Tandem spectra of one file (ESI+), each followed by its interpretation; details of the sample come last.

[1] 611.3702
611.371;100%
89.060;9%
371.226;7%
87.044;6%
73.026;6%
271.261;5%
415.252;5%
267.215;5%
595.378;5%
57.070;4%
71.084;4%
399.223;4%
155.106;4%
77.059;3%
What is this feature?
Fragments with one fitting formula: 89.060 C4H9O2+, 87.044 C4H7O2+, 57.070 C4H9+. Retention 432 s.

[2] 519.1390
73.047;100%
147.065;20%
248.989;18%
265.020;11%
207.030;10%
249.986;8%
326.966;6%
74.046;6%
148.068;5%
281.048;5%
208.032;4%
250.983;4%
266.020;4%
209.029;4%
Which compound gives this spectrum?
Likely siloxane background ion. Retention 446 s.

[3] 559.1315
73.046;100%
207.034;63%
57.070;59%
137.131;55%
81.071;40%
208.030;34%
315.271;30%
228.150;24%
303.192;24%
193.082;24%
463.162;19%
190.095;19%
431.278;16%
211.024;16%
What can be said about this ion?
Fragments with one fitting formula: 81.071 C6H9+, 57.070 C4H9+. Retention 446 s.

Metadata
Sample origin: Tunicata
Acquired on: 6545 Q-TOF LC/MS
Preparation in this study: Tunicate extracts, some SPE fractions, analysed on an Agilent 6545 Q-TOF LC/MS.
Method: Agilent 6545 Q-TOF LC/MS
Material: tunicate
Study: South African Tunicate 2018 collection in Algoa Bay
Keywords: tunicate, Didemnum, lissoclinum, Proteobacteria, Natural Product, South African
